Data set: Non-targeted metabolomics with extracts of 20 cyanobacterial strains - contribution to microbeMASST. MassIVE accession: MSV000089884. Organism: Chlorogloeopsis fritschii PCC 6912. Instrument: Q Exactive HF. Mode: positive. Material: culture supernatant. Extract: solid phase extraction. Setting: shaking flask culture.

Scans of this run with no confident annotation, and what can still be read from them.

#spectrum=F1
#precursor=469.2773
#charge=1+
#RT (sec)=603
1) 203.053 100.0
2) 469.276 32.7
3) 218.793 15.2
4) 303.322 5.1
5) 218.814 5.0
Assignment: Best ion formula, uncertain: C23H42NaO8+.
Peak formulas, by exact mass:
- m/z 469.276 C23H42NaO8+ precursor
- m/z 203.053 C6H12NaO6+

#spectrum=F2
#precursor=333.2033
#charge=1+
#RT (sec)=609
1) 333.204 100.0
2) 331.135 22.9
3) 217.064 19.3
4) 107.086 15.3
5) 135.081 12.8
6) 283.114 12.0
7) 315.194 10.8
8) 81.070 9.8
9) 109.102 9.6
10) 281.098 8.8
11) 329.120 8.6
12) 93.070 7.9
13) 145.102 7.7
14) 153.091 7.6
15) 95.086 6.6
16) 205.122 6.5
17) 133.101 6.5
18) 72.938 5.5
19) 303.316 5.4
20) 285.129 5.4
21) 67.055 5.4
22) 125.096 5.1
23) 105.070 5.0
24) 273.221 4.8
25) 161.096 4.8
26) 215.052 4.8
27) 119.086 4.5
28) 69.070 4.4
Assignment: Best ion formula, uncertain: C18H30NaO4+. Another ion of the same compound would help confirm this.
Peak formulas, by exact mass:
- m/z 333.204 C18H30NaO4+ precursor
- m/z 315.194 C18H28NaO3+
- m/z 205.122 C13H17O2+
- m/z 161.096 C11H13O+
- m/z 153.091 C9H13O2+
- m/z 145.102 C11H13+
- m/z 135.081 C9H11O+
- m/z 133.101 C10H13+
- m/z 125.096 C8H13O+
- m/z 119.086 C9H11+
- m/z 109.102 C8H13+
- m/z 107.086 C8H11+
- m/z 105.070 C8H9+
- m/z 95.086 C7H11+
- m/z 93.070 C7H9+
- m/z 81.070 C6H9+
- m/z 69.070 C5H9+
- m/z 67.055 C5H7+

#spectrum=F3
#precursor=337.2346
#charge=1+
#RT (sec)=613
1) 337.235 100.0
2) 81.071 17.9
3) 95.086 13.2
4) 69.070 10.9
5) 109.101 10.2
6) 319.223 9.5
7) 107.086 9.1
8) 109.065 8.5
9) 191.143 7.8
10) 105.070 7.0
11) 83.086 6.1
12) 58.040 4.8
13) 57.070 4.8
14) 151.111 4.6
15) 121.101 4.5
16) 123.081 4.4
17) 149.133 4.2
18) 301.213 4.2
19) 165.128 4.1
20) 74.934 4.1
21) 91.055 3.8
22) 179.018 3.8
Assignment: Best ion formula, uncertain: C18H34NaO4+. The call may need more than this one scan.
Peak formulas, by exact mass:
- m/z 337.235 C18H34NaO4+ precursor
- m/z 165.128 C11H17O+
- m/z 151.111 C10H15O+
- m/z 149.133 C11H17+
- m/z 123.081 C8H11O+
- m/z 121.101 C9H13+
- m/z 109.101 C8H13+
- m/z 109.065 C7H9O+
- m/z 107.086 C8H11+
- m/z 105.070 C8H9+
- m/z 95.086 C7H11+
- m/z 91.055 C7H7+
- m/z 83.086 C6H11+
- m/z 81.071 C6H9+
- m/z 69.070 C5H9+
- m/z 57.070 C4H9+

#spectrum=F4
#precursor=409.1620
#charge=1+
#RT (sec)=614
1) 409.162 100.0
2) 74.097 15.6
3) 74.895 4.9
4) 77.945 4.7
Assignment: Composition C22H26NaO6+; not identified further. Another ion of the same compound would help confirm this.

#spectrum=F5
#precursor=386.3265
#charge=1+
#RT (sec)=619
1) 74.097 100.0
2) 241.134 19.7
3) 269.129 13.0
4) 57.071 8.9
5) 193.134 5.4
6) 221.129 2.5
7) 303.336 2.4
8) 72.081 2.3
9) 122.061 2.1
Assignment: Best ion formula, uncertain: C22H44NO4+.
Peak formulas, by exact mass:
- m/z 74.097 C4H12N+
- m/z 57.071 C4H9+

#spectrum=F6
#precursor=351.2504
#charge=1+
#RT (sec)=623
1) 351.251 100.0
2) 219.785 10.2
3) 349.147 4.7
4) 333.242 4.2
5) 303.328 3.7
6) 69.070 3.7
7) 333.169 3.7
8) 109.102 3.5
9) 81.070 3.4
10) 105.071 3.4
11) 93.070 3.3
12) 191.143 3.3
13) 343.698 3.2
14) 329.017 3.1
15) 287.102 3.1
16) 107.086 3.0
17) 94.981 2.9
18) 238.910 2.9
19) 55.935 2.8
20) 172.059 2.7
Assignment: Best ion formula, uncertain: C19H36NaO4+. Another ion of the same compound would help confirm this.

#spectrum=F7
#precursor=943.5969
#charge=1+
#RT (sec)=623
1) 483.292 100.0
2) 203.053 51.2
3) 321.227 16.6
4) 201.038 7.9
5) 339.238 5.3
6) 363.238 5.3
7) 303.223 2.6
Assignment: Composition C48H88NaO16+; not identified further. Another ion of the same compound would help confirm this.

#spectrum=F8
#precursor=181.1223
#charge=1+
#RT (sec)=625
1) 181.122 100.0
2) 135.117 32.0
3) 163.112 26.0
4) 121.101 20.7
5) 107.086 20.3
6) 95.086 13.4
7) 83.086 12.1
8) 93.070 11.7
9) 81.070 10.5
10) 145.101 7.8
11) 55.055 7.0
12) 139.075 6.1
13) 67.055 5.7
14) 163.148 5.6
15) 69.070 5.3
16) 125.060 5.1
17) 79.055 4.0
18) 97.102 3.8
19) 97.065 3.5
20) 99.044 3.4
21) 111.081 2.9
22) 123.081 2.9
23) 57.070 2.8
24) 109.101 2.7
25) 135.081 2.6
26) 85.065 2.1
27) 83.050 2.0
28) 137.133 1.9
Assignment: [M+H]+ of C11H16O2, probably Dihydroactinidiolide, CC1(C)CCCC2(C)OC(=O)C=C12. Class: Benzofurans.
Peak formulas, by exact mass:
- m/z 181.122 C11H17O2+ precursor
- m/z 163.112 C11H15O+
- m/z 145.101 C11H13+
- m/z 139.075 C8H11O2+
- m/z 137.133 C10H17+
- m/z 135.117 C10H15+
- m/z 135.081 C9H11O+
- m/z 125.060 C7H9O2+
- m/z 123.081 C8H11O+
- m/z 121.101 C9H13+
- m/z 111.081 C7H11O+
- m/z 109.101 C8H13+
- m/z 107.086 C8H11+
- m/z 99.044 C5H7O2+
- m/z 97.102 C7H13+
- m/z 97.065 C6H9O+
- m/z 95.086 C7H11+
- m/z 93.070 C7H9+
- m/z 85.065 C5H9O+
- m/z 83.086 C6H11+
- m/z 83.050 C5H7O+
- m/z 81.070 C6H9+
- m/z 79.055 C6H7+
- m/z 69.070 C5H9+
- m/z 67.055 C5H7+
- m/z 57.070 C4H9+
- m/z 55.055 C4H7+
Ranked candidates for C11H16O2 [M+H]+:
- Dihydroactinidiolide, CC1(C)CCCC2(C)OC(=O)C=C12, p=0.81
- other, p=0.19

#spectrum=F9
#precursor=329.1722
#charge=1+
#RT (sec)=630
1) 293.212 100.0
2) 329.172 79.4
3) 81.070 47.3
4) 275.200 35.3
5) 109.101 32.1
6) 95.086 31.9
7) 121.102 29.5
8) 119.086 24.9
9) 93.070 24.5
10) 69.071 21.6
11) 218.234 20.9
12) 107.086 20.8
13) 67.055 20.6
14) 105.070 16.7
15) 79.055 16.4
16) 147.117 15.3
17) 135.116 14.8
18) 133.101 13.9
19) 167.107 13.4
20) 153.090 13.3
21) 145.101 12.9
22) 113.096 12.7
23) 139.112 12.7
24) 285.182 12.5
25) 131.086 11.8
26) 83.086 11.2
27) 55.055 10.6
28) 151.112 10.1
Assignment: Small ions: 167.107 C10H15O2+, 151.112 C10H15O+, 139.112 C9H15O+, 131.086 C10H11+, 121.102 C9H13+, 119.086 C9H11+, 113.096 C7H13O+, 109.101 C8H13+, 107.086 C8H11+, 105.070 C8H9+, 95.086 C7H11+, 93.070 C7H9+, 83.086 C6H11+, 81.070 C6H9+, 79.055 C6H7+, 67.055 C5H7+, 55.055 C4H7+.

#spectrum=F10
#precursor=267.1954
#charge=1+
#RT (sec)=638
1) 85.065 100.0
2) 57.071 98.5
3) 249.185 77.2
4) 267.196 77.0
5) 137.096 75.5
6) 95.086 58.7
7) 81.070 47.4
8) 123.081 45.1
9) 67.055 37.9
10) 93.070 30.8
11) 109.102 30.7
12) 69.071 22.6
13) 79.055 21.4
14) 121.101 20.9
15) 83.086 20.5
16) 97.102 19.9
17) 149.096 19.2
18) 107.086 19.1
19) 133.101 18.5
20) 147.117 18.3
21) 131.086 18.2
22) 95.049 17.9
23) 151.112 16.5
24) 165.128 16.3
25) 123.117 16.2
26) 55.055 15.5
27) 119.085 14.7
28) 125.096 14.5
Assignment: Ion C16H27O3+, likely [M+H]+ of C16H26O3; structure open.
Peak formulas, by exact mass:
- m/z 267.196 C16H27O3+ precursor
- m/z 249.185 C16H25O2+
- m/z 165.128 C11H17O+
- m/z 151.112 C10H15O+
- m/z 149.096 C10H13O+
- m/z 147.117 C11H15+
- m/z 137.096 C9H13O+
- m/z 133.101 C10H13+
- m/z 131.086 C10H11+
- m/z 125.096 C8H13O+
- m/z 123.117 C9H15+
- m/z 123.081 C8H11O+
- m/z 121.101 C9H13+
- m/z 119.085 C9H11+
- m/z 109.102 C8H13+
- m/z 107.086 C8H11+
- m/z 97.102 C7H13+
- m/z 95.086 C7H11+
- m/z 95.049 C6H7O+
- m/z 93.070 C7H9+
- m/z 85.065 C5H9O+
- m/z 83.086 C6H11+
- m/z 81.070 C6H9+
- m/z 79.055 C6H7+
- m/z 69.071 C5H9+
- m/z 67.055 C5H7+
- m/z 57.071 C4H9+
- m/z 55.055 C4H7+
Ranked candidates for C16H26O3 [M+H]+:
- 9-(5-propylfuran-2-yl)nonanoic acid, CCCc1ccc(CCCCCCCCC(=O)O)o1, p=0.12
- 5-Butyl-2-furanoctanoic acid, CCCCc1ccc(CCCCCCCC(=O)O)o1, p=0.12
- other, p=0.76

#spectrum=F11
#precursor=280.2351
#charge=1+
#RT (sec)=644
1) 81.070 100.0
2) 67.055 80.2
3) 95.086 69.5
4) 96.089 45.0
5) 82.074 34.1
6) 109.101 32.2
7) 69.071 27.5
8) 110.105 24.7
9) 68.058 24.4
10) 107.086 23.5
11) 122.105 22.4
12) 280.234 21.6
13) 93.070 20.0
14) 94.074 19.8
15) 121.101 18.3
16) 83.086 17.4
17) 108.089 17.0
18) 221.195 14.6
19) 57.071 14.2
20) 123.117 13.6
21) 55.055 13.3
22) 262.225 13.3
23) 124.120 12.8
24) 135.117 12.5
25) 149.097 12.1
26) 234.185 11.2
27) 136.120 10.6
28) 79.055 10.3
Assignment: Composition C18H31O2+; not identified further. Class: Fatty Acyls. The selected precursor is its M+1 isotope peak.

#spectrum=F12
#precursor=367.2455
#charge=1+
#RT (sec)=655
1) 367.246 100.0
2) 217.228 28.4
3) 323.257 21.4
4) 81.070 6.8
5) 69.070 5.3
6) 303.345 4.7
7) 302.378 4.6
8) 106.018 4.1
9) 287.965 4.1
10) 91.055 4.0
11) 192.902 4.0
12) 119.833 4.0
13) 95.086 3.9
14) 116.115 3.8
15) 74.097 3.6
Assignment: Mass differences fit CO2 to 323.257. Small ions: 95.086 C7H11+, 81.070 C6H9+, 74.097 C4H12N+, 69.070 C5H9+.

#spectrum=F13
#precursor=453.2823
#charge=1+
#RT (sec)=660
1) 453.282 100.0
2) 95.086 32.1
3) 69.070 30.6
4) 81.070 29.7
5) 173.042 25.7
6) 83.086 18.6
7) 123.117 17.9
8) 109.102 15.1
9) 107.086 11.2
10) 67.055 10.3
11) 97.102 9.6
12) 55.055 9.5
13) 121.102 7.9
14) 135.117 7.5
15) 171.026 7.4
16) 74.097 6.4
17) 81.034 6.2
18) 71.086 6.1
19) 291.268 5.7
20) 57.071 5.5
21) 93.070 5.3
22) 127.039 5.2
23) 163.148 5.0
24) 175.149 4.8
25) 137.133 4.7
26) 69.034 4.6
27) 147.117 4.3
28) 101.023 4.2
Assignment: Small ions: 163.148 C12H19+, 147.117 C11H15+, 137.133 C10H17+, 135.117 C10H15+, 127.039 C6H7O3+, 123.117 C9H15+, 121.102 C9H13+, 109.102 C8H13+, 107.086 C8H11+, 97.102 C7H13+, 95.086 C7H11+, 93.070 C7H9+, 83.086 C6H11+, 81.070 C6H9+, 74.097 C4H12N+, 71.086 C5H11+, 69.070 C5H9+, 67.055 C5H7+.

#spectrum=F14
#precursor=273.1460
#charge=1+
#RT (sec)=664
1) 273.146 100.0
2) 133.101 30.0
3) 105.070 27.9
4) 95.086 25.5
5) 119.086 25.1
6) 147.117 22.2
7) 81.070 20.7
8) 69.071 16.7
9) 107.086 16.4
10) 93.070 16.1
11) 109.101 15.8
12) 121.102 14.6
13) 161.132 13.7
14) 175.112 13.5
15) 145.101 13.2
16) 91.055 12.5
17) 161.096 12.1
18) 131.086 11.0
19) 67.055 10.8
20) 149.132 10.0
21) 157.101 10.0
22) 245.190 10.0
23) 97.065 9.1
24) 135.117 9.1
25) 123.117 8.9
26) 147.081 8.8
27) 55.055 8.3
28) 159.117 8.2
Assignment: Ion C15H22NaO3+, likely [M+Na]+ of C15H22O3; structure open.
Peak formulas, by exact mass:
- m/z 273.146 C15H22NaO3+ precursor
- m/z 175.112 C12H15O+
- m/z 161.132 C12H17+
- m/z 161.096 C11H13O+
- m/z 159.117 C12H15+
- m/z 157.101 C12H13+
- m/z 149.132 C11H17+
- m/z 147.117 C11H15+
- m/z 147.081 C10H11O+
- m/z 135.117 C10H15+
- m/z 133.101 C10H13+
- m/z 131.086 C10H11+
- m/z 123.117 C9H15+
- m/z 121.102 C9H13+
- m/z 119.086 C9H11+
- m/z 109.101 C8H13+
- m/z 107.086 C8H11+
- m/z 105.070 C8H9+
- m/z 97.065 C6H9O+
- m/z 95.086 C7H11+
- m/z 93.070 C7H9+
- m/z 91.055 C7H7+
- m/z 81.070 C6H9+
- m/z 69.071 C5H9+
- m/z 67.055 C5H7+
- m/z 55.055 C4H7+

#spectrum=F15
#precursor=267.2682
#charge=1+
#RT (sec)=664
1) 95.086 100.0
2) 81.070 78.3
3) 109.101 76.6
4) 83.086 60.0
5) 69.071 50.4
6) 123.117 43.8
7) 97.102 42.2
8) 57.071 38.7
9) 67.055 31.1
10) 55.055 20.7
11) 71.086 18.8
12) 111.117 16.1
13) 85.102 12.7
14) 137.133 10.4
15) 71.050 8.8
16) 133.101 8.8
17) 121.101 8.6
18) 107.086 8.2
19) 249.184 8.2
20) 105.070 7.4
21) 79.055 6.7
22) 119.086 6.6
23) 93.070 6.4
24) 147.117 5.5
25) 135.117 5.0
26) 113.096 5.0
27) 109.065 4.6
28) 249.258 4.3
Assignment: Composition C18H35O+; not identified further. Class: Fatty Acyls.
Peak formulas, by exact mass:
- m/z 249.258 C18H33+
- m/z 137.133 C10H17+
- m/z 135.117 C10H15+
- m/z 123.117 C9H15+
- m/z 121.101 C9H13+
- m/z 113.096 C7H13O+
- m/z 111.117 C8H15+
- m/z 109.101 C8H13+
- m/z 107.086 C8H11+
- m/z 97.102 C7H13+
- m/z 95.086 C7H11+
- m/z 93.070 C7H9+
- m/z 85.102 C6H13+
- m/z 83.086 C6H11+
- m/z 81.070 C6H9+
- m/z 79.055 C6H7+
- m/z 71.086 C5H11+
- m/z 71.050 C4H7O+
- m/z 69.071 C5H9+
- m/z 67.055 C5H7+
- m/z 57.071 C4H9+
- m/z 55.055 C4H7+

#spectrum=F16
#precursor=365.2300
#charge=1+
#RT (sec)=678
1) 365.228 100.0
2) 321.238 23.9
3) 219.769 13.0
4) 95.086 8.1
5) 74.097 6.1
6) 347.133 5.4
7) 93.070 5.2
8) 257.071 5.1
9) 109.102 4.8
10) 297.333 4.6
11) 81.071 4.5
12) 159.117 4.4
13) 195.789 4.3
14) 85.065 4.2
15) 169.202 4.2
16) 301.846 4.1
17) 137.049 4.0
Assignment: Small ions: 159.117 C12H15+, 109.102 C8H13+, 93.070 C7H9+, 85.065 C5H9O+.

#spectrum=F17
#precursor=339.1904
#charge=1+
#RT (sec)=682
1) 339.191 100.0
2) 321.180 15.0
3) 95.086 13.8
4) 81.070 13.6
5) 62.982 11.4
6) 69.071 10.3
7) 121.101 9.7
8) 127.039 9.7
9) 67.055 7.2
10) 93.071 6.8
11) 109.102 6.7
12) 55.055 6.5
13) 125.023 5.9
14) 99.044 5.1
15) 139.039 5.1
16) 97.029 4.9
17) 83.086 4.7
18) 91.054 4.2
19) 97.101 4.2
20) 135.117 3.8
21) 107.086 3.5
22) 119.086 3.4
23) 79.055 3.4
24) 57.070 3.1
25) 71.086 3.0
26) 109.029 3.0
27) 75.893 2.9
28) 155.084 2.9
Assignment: Mass differences fit H2O to 321.180. Small ions: 139.039 C7H7O3+, 135.117 C10H15+, 127.039 C6H7O3+, 121.101 C9H13+, 119.086 C9H11+, 109.102 C8H13+, 109.029 C6H5O2+, 107.086 C8H11+, 99.044 C5H7O2+, 97.101 C7H13+, 97.029 C5H5O2+, 95.086 C7H11+, 93.071 C7H9+, 91.054 C7H7+, 81.070 C6H9+, 79.055 C6H7+, 57.070 C4H9+. Often a marker: 91.054 (benzyl or tropylium); isomers are possible.

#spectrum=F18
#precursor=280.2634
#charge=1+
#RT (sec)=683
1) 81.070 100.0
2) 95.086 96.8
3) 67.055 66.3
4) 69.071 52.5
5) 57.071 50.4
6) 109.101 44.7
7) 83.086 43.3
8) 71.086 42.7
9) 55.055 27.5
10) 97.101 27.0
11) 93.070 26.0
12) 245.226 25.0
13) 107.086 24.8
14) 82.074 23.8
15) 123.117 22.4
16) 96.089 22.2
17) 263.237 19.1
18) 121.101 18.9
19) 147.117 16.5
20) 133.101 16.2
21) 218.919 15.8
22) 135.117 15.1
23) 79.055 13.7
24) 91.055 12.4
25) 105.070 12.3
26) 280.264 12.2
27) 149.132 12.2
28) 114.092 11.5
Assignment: Tentatively the lipid FA 18:2 amide (C18H33NO, [M+H]+).
Peak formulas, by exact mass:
- m/z 280.264 C18H34NO+ precursor
- m/z 263.237 C18H31O+
- m/z 245.226 C18H29+
- m/z 147.117 C11H15+
- m/z 135.117 C10H15+
- m/z 133.101 C10H13+
- m/z 123.117 C9H15+
- m/z 121.101 C9H13+
- m/z 114.092 C6H12NO+
- m/z 109.101 C8H13+
- m/z 107.086 C8H11+
- m/z 105.070 C8H9+
- m/z 97.101 C7H13+
- m/z 95.086 C7H11+
- m/z 93.070 C7H9+
- m/z 91.055 C7H7+
- m/z 83.086 C6H11+
- m/z 81.070 C6H9+
- m/z 79.055 C6H7+
- m/z 71.086 C5H11+
- m/z 69.071 C5H9+
- m/z 67.055 C5H7+
- m/z 57.071 C4H9+
- m/z 55.055 C4H7+

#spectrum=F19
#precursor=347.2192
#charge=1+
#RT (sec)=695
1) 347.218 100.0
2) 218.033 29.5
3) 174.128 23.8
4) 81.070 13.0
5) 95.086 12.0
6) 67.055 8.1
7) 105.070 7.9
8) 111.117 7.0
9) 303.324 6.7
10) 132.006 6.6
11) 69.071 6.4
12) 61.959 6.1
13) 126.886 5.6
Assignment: Composition C19H32NaO4+; not identified further. Another ion of the same compound would help confirm this.
